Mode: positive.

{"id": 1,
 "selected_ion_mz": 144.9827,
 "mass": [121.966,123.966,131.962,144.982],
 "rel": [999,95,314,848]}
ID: Likely inorganic or metal-containing ion. Confidence 0.80. RT 13.6 min.

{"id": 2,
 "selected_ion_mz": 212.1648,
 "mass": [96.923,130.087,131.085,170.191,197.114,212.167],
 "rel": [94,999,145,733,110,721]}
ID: Formula: undetermined. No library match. RT 13.6 min.

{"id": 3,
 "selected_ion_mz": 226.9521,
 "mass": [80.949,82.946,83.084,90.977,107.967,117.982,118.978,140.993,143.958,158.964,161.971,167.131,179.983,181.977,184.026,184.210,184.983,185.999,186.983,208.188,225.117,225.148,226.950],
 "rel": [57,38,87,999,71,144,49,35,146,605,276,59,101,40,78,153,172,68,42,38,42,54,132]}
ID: Likely inorganic or metal-containing ion. Confidence 0.80. RT 14.0 min.

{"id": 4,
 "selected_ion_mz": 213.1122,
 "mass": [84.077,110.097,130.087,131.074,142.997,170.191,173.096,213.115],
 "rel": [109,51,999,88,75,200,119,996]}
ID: Formula: undetermined. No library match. RT 14.0 min.

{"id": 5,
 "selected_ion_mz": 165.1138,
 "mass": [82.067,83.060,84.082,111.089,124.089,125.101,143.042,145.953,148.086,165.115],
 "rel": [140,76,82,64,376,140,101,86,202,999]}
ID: Tentative composition C8H13N4+. This scan alone may not settle the call. RT 14.1 min.

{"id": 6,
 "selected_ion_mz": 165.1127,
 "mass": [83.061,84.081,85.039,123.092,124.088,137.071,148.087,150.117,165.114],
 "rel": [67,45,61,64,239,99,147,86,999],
 "ann": ["C4H7N2+ (C4H6N2 lost)","C5H10N+ (C3H3N3 lost)","","C7H11N2+ (CH2N2 lost)","C6H10N3+ (C2H3N lost)","","C8H10N3+ (NH3 lost)","","precursor"]}
ID: Tentative composition C8H13N4+. Confidence 0.52. RT 14.0 min.

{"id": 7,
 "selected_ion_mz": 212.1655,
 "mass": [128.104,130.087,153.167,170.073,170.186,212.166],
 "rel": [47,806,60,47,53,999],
 "ann": ["","C6H12NO2+ (C6H10 lost)","","","","precursor"]}
ID: Composition C12H22NO2+; not identified further. This scan alone may not settle the call. Confidence 0.95. RT 13.7 min.
Structure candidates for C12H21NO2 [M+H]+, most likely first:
0.11 1-(cyclohexylamino)cyclopentane-1-carboxylic acid, O=C(O)C1(NC2CCCCC2)CCCC1
0.89 other

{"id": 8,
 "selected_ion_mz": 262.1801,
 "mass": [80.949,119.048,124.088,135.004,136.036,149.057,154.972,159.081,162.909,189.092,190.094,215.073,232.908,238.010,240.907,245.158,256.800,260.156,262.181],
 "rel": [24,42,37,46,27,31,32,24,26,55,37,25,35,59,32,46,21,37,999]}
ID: Tentative composition C16H24NO2+. RT 13.9 min.

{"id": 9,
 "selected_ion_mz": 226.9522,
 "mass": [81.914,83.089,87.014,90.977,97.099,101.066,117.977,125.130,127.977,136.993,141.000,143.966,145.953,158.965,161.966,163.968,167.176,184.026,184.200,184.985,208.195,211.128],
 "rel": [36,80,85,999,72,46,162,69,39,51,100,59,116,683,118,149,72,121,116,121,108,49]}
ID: Likely inorganic or metal-containing ion. Confidence 0.80. RT 14.0 min.

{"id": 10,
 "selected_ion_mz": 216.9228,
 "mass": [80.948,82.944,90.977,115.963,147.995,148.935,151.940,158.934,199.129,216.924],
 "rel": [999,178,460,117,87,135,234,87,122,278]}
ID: Likely inorganic or metal-containing ion. Confidence 0.80. RT 13.6 min.

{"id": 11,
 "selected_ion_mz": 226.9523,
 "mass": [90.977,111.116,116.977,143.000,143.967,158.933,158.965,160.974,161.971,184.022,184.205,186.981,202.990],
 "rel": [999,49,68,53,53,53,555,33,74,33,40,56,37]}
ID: Likely salt cluster ion: C3HO4F3Na3+. Confidence 0.97. RT 14.0 min.

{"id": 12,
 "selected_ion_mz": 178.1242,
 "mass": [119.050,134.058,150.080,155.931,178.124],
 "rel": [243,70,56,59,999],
 "ann": ["C8H7O+ (C3H9N lost)","","","","precursor"]}
ID: Composition C11H16NO+; not identified further. This scan alone may not settle the call. Confidence 0.92. RT 13.8 min.

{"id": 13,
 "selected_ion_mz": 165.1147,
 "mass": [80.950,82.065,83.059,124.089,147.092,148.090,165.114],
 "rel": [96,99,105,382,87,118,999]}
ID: Tentative composition C8H13N4+. This scan alone may not settle the call. RT 14.0 min.

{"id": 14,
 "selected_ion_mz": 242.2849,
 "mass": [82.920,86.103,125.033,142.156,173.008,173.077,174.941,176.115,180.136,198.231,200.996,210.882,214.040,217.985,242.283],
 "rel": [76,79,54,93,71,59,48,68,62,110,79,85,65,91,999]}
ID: Tentative composition C16H36N+. This scan alone may not settle the call. RT 13.6 min.

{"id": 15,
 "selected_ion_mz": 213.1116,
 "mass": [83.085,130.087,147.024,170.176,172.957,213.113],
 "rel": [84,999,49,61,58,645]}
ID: Formula: undetermined. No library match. RT 13.9 min.

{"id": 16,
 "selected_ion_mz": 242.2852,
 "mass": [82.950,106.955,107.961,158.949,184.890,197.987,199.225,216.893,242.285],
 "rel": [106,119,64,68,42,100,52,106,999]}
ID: Tentative composition C16H36N+. RT 13.6 min.

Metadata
Source: Mus musculus
MS platform: Bruker impact HD (Q-TOF)
Preparation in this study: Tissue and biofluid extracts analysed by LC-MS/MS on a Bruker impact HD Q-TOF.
Time: embryonic day 17.5
Project: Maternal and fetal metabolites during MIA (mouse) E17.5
